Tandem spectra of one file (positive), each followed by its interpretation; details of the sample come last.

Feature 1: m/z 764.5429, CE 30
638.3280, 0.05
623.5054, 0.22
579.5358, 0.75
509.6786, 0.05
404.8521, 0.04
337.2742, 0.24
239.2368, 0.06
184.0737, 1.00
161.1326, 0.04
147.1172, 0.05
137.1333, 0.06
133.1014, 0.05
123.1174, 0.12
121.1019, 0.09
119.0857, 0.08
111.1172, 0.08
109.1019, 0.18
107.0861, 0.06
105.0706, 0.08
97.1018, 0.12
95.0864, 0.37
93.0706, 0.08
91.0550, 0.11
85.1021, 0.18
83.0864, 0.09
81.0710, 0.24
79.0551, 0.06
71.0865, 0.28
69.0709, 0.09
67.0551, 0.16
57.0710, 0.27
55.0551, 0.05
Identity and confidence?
Probably PS 34:0, C40H78NO10P, as [M+H]+. The spectrum may be mixed. Retention time: 2.7 min.
Annotated peaks: 55.0551: C4H7+; 57.0710: C4H9+; 67.0551: C5H7+; 69.0709: C5H9+; 71.0865: C5H11+; 79.0551: C6H7+; 81.0710: C6H9+; 83.0864: C6H11+; 85.1021: C6H13+; 91.0550: C7H7+; 93.0706: C7H9+; 95.0864: C7H11+; 97.1018: C7H13+; 105.0706: C8H9+; 107.0861: C8H11+; 109.1019: C8H13+; 111.1172: C8H15+; 119.0857: C9H11+; 121.1019: C9H13+; 123.1174: C9H15+; 133.1014: C10H13+; 137.1333: C10H17+; 147.1172: C11H15+; 184.0737: C5H15NO4P+; 579.5358: C37H71O4+; 623.5054: C34H72O7P+

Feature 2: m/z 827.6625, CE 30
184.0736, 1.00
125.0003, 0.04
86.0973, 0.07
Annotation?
Ion formula probably C47H92N2O7P+. This ion alone may not settle the call. Retention time: 2.7 min.
Annotated peaks: 86.0973: C5H12N+; 184.0736: C5H15NO4P+

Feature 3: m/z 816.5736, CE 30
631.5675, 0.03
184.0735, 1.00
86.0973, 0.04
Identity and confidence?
Ion formula probably C44H83NO10P+. Retention time: 2.7 min.
Annotated peaks: 86.0973: C5H12N+; 184.0735: C9H12O4+•

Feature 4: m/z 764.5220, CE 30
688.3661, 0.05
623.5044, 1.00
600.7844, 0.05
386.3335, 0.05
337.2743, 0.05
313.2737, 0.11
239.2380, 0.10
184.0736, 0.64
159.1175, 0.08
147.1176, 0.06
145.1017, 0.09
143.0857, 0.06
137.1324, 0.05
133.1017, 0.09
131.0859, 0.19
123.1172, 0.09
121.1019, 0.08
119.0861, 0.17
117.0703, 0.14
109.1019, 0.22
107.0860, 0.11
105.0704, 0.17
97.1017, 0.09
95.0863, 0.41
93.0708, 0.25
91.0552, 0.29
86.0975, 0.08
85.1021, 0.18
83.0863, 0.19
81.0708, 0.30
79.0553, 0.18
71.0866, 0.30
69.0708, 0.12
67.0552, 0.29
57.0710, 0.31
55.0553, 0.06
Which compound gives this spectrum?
The ion is C43H75NO8P+. Retention time: 2.8 min.
Annotated peaks: 55.0553: C4H7+; 57.0710: C4H9+; 67.0552: C5H7+; 69.0708: C5H9+; 71.0866: C5H11+; 79.0553: C6H7+; 81.0708: C6H9+; 83.0863: C6H11+; 85.1021: C6H13+; 86.0975: C5H12N+; 91.0552: C7H7+; 93.0708: C7H9+; 95.0863: C7H11+; 97.1017: C7H13+; 105.0704: C8H9+; 107.0860: C8H11+; 109.1019: C8H13+; 117.0703: C9H9+; 119.0861: C9H11+; 121.1019: C9H13+; 123.1172: C9H15+; 131.0859: C10H11+; 133.1017: C10H13+; 143.0857: C11H11+; 145.1017: C11H13+; 147.1176: C11H15+; 159.1175: C12H15+; 184.0736: C5H15NO4P+; 239.2380: C16H31O+

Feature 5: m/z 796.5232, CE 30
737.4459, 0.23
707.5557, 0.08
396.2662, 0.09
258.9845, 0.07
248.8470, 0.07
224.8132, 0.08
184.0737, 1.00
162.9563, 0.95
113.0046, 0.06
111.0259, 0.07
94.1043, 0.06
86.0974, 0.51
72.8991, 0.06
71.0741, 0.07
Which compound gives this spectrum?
Ion formula probably C45H76NNaO7P+. Likely class: Glycerophospholipids. This ion alone may not settle the call. Retention time: 2.8 min.
Annotated peaks: 86.0974: C5H12N+; 396.2662: C20H40NNaO3P+

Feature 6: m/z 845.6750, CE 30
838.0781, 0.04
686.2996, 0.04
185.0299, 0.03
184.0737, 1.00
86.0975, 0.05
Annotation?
C47H94N2O8P+; most likely C47H90NO8P as [M+NH4]+. No structure assigned. Likely class: Glycerophospholipids. Retention time: 2.8 min.
Annotated peaks: 86.0975: C5H12N+; 184.0737: C5H15NO4P+

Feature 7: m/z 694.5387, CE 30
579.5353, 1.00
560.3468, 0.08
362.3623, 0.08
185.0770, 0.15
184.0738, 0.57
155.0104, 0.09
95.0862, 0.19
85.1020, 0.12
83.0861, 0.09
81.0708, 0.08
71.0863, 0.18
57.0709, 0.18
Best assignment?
The ion is C37H77NO8P+. Likely class: Glycerophospholipids. Retention time: 2.8 min.
Annotated peaks: 57.0709: C4H9+; 71.0863: C5H11+; 81.0708: C6H9+; 83.0861: C6H11+; 85.1020: C6H13+; 95.0862: C7H11+; 184.0738: C5H15NO4P+

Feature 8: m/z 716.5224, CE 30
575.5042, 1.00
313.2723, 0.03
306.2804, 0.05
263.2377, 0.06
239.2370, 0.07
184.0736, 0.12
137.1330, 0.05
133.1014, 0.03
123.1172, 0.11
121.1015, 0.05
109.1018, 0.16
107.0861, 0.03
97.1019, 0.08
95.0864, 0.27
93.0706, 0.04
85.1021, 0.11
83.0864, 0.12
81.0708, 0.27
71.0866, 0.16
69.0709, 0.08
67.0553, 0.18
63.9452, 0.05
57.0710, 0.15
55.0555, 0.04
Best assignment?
The ion is C39H75NO8P+. Retention time: 2.8 min.
Annotated peaks: 55.0555: C4H7+; 57.0710: C4H9+; 67.0553: C5H7+; 69.0709: C5H9+; 71.0866: C5H11+; 81.0708: C6H9+; 83.0864: C6H11+; 85.1021: C6H13+; 93.0706: C7H9+; 95.0864: C7H11+; 97.1019: C7H13+; 109.1018: C8H13+; 121.1015: C9H13+; 123.1172: C9H15+; 137.1330: C10H17+; 184.0736: C5H15NO4P+; 263.2377: C18H31O+; 306.2804: C20H36NO+

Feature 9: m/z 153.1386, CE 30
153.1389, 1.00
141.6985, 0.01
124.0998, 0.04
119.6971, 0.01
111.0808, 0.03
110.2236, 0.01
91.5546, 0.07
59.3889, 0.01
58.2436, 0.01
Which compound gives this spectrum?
Ion formula probably C9H17N2+. Retention time: 2.8 min.

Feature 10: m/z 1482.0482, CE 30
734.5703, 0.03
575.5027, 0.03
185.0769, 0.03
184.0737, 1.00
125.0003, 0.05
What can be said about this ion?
Probably PC 32:2, C40H76NO8P, as [2M+Na]+. This ion alone may not settle the call. Retention time: 2.8 min.

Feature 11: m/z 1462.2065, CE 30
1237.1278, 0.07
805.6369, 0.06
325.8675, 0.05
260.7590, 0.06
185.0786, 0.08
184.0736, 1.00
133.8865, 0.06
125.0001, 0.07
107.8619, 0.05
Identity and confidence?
Probably SM 36:1;O2, C41H83N2O6P, as [2M+H]+. This ion alone may not settle the call. Retention time: 2.8 min.
Annotated peaks: 125.0001: C2H6O4P+

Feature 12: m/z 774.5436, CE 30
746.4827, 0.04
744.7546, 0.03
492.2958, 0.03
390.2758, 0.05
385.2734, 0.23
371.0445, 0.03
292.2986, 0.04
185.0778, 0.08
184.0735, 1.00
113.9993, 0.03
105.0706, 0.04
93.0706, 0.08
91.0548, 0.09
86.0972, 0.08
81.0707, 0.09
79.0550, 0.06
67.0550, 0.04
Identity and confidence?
The ion is C45H77NO7P+. This scan alone may not settle the call. Retention time: 2.9 min.
Annotated peaks: 67.0550: C5H7+; 79.0550: C6H7+; 81.0707: C6H9+; 86.0972: C5H12N+; 91.0548: C7H7+; 93.0706: C7H9+; 105.0706: C8H9+; 184.0735: C9H12O4+•; 385.2734: C18H42O6P+

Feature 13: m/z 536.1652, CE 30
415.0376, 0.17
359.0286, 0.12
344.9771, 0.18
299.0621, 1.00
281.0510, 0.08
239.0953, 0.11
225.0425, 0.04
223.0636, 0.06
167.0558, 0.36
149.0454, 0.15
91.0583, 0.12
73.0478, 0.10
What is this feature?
Reads as siloxane background ion. Retention time: 2.9 min.

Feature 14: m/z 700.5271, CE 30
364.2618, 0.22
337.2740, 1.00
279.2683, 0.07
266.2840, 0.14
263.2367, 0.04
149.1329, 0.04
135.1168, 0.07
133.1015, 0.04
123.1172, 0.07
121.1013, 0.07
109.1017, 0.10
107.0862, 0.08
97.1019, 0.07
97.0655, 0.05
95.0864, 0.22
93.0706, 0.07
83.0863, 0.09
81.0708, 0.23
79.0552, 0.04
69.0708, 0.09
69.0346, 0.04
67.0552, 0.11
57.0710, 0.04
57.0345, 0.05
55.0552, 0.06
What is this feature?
The ion is C39H75NO7P+. Retention time: 2.9 min.

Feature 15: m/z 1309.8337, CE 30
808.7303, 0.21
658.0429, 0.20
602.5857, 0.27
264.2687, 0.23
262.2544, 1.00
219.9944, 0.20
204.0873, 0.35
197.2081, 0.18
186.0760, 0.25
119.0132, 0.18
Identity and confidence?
Ion formula probably C66H121N2O23+. This scan alone may not settle the call. Retention time: 2.9 min.
Annotated peaks: 204.0873: C8H14NO5+; 219.9944: C2H6NO11+; 262.2544: C18H32N+

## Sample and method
Species: Homo sapiens
Mass spectrometer: Thermo Q Exactive Orbitrap
Material: whole blood
Extract: methanol
Clinical group: healthy control
Method: reversed-phase C18, positive mode
Sample metadata: disease state: Healthy control; chromatography: Reversed phase; Phenomenex Kinetex C18 (30 x 2.1mm,1.7um)
Data set: Untargeted lipidomics characterization of blood samples from patients with maple syrup urine disease (MSUD) in comparison to healthy controls
Accession: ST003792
